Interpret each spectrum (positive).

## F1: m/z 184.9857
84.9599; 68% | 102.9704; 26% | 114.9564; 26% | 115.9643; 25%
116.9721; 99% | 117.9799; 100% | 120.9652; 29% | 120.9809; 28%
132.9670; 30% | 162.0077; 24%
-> Likely inorganic or metal-containing ion. Estimated probability 0.80. tR 15.5 min.

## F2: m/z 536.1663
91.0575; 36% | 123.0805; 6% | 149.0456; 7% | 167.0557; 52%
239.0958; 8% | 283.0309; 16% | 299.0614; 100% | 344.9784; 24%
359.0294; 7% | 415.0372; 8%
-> Likely siloxane background ion. Estimated probability 0.95. tR 14.4 min.

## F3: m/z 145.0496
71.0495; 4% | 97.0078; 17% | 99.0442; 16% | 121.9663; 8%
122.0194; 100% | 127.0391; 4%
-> The ion is C6H9O4+. Much of the strong signal is not assigned to this ion. tR 15.8 min.

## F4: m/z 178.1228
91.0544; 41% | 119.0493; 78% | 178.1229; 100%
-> The ion is C11H16NO+. Estimated probability 1.00. tR 15.3 min.
Chance of each structure for C11H16NO [M]+: trimethyl(phenacyl)azanium, C[N+](C)(C)CC(=O)c1ccccc1 0.28; (2-formylphenyl)methyl-trimethylazanium, C[N+](C)(C)Cc1ccccc1C=O 0.18; [(E)-2-(4-hydroxyphenyl)ethenyl]-trimethylazanium, C[N+](C)(C)C=Cc1ccc(O)cc1 0.13; trimethyl-(4-methylbenzoyl)azanium, Cc1ccc(C(=O)[N+](C)(C)C)cc1 0.05; other 0.36
Annotated peaks: 91.0544 C7H7+ (C4H9NO lost); 119.0493 C8H7O+ (C3H9N lost); 178.1229 C11H16NO+ precursor

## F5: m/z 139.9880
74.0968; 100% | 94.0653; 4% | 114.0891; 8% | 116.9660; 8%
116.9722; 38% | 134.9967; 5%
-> Likely inorganic or metal-containing ion. A better scan would help confirm this. Estimated probability 0.78. tR 15.8 min.

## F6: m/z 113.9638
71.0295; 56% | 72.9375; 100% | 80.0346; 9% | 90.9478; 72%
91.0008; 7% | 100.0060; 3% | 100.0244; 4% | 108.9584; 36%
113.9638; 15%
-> Reads as iron adduct ion (FeC2H4NO+). Estimated probability 0.97. tR 15.5 min.

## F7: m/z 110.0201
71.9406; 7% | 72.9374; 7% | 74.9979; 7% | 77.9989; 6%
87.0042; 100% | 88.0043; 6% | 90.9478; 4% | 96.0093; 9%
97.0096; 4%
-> Reads as magnesium adduct ion (MgC2H4N3O+). Estimated probability 0.92. tR 15.5 min.

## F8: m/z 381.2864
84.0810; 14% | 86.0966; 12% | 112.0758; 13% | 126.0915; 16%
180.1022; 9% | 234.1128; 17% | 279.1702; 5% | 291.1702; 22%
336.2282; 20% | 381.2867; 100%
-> Neutral losses: C2H7N to 336.2282. By mass alone: 86.0966 C5H12N+, 84.0810 C5H10N+. Candidate ion formulas, none certain: C20H37N4O3+ (score 0.11, explains 79%). tR 15.5 min.

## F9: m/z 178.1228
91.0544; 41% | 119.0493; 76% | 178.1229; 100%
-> The ion is C11H16NO+. Estimated probability 1.00. tR 15.4 min.
Chance of each structure for C11H16NO [M]+: trimethyl(phenacyl)azanium, C[N+](C)(C)CC(=O)c1ccccc1 0.28; (2-formylphenyl)methyl-trimethylazanium, C[N+](C)(C)Cc1ccccc1C=O 0.18; [(E)-2-(4-hydroxyphenyl)ethenyl]-trimethylazanium, C[N+](C)(C)C=Cc1ccc(O)cc1 0.13; trimethyl-(4-methylbenzoyl)azanium, Cc1ccc(C(=O)[N+](C)(C)C)cc1 0.05; other 0.36
Annotated peaks: 91.0544 C7H7+ (C4H9NO lost); 119.0493 C8H7O+ (C3H9N lost); 178.1229 C11H16NO+ precursor

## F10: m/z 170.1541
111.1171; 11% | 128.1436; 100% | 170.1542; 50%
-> C10H20NO+; most likely C10H19NO as [M+H]+. No structure assigned. Estimated probability 0.89. tR 15.1 min.
Annotated peaks: 111.1171 C8H15+ (C2H5NO lost); 128.1436 C8H18N+ (C2H2O lost); 170.1542 C10H20NO+ precursor

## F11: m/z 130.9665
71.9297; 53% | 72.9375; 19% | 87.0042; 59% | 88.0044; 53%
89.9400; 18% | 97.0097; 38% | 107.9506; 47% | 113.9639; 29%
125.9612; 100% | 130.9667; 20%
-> Reads as iron adduct ion (FeC2H5NO2+). Estimated probability 0.97. tR 15.7 min.

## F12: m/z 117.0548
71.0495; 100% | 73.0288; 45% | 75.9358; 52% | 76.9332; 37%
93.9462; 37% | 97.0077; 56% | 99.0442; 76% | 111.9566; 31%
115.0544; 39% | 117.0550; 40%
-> C5H9O3+; most likely C5H8O3 as [M+H]+. No structure assigned. tR 15.9 min.

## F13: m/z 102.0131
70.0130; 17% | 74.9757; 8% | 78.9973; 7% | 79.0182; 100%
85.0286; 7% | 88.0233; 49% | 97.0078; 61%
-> Unassigned. tR 15.8 min.

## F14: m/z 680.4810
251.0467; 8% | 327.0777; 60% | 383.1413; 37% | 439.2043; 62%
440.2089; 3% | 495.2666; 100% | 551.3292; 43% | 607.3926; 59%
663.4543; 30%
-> [M+NH4]+ of C42H63O4P, probably Tris(2,4-di-tert-butylphenyl)phosphate, CC(C)(C)c1ccc(OP(=O)(Oc2ccc(C(C)(C)C)cc2C(C)(C)C)Oc2ccc(C(C)(C)C)cc2C(C)(C)C)c(C(C)(C)C)c1. Estimated probability 0.83. tR 14.5 min.
Chance of each structure for C42H63O4P [M+NH4]+: Tris(2,4-di-tert-butylphenyl)phosphate, CC(C)(C)c1ccc(OP(=O)(Oc2ccc(C(C)(C)C)cc2C(C)(C)C)Oc2ccc(C(C)(C)C)cc2C(C)(C)C)c(C(C)(C)C)c1 0.83; other 0.17
Annotated peaks: 251.0467 C12H12O4P+; 327.0777 C18H16O4P+; 383.1413 C22H24O4P+; 439.2043 C26H32O4P+; 495.2666 C30H40O4P+; 551.3292 C34H48O4P+; 607.3926 C38H56O4P+ (C4H11N lost); 663.4543 C42H64O4P+ (NH3 lost)

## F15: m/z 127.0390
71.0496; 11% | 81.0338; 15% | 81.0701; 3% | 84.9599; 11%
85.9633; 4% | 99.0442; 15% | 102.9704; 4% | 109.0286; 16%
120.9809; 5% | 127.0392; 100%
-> The ion is C6H7O3+. A better scan would help confirm this. Estimated probability 0.98. tR 15.8 min.
Annotated peaks: 71.0496 C4H7O+ (C2O2 lost); 81.0338 C5H5O+ (CH2O2 lost); 99.0442 C5H7O2+ (CO lost); 109.0286 C6H5O2+ (H2O lost); 127.0392 C6H7O3+ precursor

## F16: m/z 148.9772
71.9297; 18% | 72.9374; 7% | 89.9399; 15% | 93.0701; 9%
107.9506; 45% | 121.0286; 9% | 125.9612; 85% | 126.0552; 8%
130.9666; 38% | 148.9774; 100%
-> Reads as iron adduct ion (FeC2H7NO3+). Estimated probability 0.97. tR 15.9 min.

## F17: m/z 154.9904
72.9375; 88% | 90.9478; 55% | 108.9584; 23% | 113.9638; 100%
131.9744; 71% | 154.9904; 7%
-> Likely inorganic or metal-containing ion. Estimated probability 0.80. tR 15.5 min.

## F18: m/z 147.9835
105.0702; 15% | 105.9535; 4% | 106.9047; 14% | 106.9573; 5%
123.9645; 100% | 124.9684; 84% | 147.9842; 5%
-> Likely inorganic or metal-containing ion. Estimated probability 0.80. tR 15.3 min.

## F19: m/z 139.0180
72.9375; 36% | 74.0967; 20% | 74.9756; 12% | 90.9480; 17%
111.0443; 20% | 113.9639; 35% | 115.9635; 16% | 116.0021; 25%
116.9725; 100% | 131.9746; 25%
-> Likely inorganic or metal-containing ion. Estimated probability 0.80. tR 15.8 min.

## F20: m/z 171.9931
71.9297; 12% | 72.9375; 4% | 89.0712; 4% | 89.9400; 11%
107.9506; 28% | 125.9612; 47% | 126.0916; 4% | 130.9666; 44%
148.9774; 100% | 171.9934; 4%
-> Reads as iron adduct ion (FeC4H8N2O2+). Estimated probability 0.90. tR 15.9 min.

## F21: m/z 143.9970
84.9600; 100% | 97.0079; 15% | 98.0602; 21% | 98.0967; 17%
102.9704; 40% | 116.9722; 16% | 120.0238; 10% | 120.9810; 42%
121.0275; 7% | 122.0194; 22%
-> Likely inorganic or metal-containing ion. Estimated probability 0.80. tR 15.8 min.

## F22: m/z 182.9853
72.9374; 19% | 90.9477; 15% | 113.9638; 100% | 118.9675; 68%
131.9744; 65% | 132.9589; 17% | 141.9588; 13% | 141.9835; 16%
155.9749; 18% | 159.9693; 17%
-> Likely inorganic or metal-containing ion. Estimated probability 0.80. tR 15.5 min.

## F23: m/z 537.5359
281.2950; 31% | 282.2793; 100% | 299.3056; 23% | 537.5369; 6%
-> [M+H]+ of C34H68N2O2; probably N-[2-(hexadecanoylamino)ethyl]hexadecanamide, CCCCCCCCCCCCCCCC(=O)NCCNC(=O)CCCCCCCCCCCCCCC or a near isomer. Class: Fatty Acyls. Estimated probability 0.73. tR 14.9 min.
Chance of each structure for C34H68N2O2 [M+H]+: N-[2-(hexadecanoylamino)ethyl]hexadecanamide, CCCCCCCCCCCCCCCC(=O)NCCNC(=O)CCCCCCCCCCCCCCC 0.73; 2-hexyl-N-[2-(2-hexyldecanoylamino)ethyl]decanamide, CCCCCCCCC(CCCCCC)C(=O)NCCNC(=O)C(CCCCCC)CCCCCCCC 0.04; other 0.23
Annotated peaks: 281.2950 C18H37N2+; 282.2793 C18H36NO+; 299.3056 C18H39N2O+; 537.5369 C34H69N2O2+ precursor

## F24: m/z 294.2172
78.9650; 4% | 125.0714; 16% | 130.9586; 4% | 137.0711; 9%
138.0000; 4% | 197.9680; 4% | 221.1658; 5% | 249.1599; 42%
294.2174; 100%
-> Neutral losses: C2H7N to 249.1599. Candidate ion formulas, none certain: C16H28N3O2+ (score 0.68, explains 66%). Under C16H28N3O2+: peaks explained: 249.1599 C14H21N2O2+, 221.1658 C13H21N2O+, 137.0711 C7H9N2O+, 125.0714 C6H9N2O+. tR 15.1 min.

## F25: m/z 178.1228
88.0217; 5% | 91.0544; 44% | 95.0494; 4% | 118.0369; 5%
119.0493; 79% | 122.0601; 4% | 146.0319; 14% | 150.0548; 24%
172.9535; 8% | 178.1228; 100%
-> The ion is C11H16NO+. A better scan would help confirm this. Estimated probability 0.98. tR 15.6 min.
Chance of each structure for C11H16NO [M]+: [(E)-2-(4-hydroxyphenyl)ethenyl]-trimethylazanium, C[N+](C)(C)C=Cc1ccc(O)cc1 0.11; trimethyl(phenacyl)azanium, C[N+](C)(C)CC(=O)c1ccccc1 0.09; trimethyl-(4-methylbenzoyl)azanium, Cc1ccc(C(=O)[N+](C)(C)C)cc1 0.05; (2-formylphenyl)methyl-trimethylazanium, C[N+](C)(C)Cc1ccccc1C=O 0.05; other 0.70
Annotated peaks: 91.0544 C7H7+ (C4H9NO lost); 95.0494 C6H7O+ (C5H9N lost); 119.0493 C8H7O+ (C3H9N lost); 122.0601 C7H8NO+ (C4H8 lost); 178.1228 C11H16NO+ precursor

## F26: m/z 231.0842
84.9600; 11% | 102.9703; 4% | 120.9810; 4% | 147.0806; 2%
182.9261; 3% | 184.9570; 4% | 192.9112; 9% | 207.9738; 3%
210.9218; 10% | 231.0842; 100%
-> Likely inorganic or metal-containing ion. A better scan would help confirm this. Estimated probability 0.78. tR 15.8 min.

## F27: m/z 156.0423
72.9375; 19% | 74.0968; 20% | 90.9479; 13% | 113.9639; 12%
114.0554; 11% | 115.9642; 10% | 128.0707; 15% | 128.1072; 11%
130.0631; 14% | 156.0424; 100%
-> Likely inorganic or metal-containing ion. A better scan would help confirm this. Estimated probability 0.78. tR 15.9 min.

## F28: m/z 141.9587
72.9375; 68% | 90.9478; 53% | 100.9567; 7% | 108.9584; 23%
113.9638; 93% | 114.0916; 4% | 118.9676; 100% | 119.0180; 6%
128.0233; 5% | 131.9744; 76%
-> Likely inorganic or metal-containing ion. Estimated probability 0.80. tR 15.6 min.

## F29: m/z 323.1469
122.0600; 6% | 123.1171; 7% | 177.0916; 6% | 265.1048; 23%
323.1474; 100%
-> C15H24NaO6+; most likely C15H24O6 as [M+Na]+. No structure assigned. A better scan would help confirm this. Estimated probability 0.83. tR 15.5 min.
Annotated peaks: 123.1171 C9H15+; 177.0916 C11H13O2+; 265.1048 C12H18NaO5+ (C3H6O lost); 323.1474 C15H24NaO6+ precursor

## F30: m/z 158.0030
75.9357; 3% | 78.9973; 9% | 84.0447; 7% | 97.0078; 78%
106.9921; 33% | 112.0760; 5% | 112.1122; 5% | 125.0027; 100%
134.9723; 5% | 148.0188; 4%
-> Unknown. tR 15.7 min.

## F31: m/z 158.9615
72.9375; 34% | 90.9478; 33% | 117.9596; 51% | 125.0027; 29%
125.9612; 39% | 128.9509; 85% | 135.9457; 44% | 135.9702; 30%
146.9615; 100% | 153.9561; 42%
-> Likely inorganic or metal-containing ion. Estimated probability 0.80. tR 15.6 min.

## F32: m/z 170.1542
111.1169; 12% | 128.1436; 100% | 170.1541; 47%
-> C10H20NO+; most likely C10H19NO as [M+H]+. No structure assigned. Estimated probability 0.89. tR 14.6 min.
Annotated peaks: 111.1169 C8H15+ (C2H5NO lost); 128.1436 C8H18N+ (C2H2O lost); 170.1541 C10H20NO+ precursor

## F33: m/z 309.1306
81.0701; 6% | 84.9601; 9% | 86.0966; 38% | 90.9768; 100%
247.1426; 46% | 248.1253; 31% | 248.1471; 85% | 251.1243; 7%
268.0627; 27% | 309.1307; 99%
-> By mass alone: 86.0966 C5H12N+, 81.0701 C6H9+. tR 15.5 min.

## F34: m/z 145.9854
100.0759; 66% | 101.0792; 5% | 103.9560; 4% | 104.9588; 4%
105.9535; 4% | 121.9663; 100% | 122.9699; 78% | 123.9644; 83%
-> Likely inorganic or metal-containing ion. Estimated probability 0.80. tR 14.7 min.

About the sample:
Acquired on: Q Exactive
Method: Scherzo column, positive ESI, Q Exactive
Run type: blank
Project: Tomato Endophyte Positive Mode
Tags: Tomato, Endophyte
MassIVE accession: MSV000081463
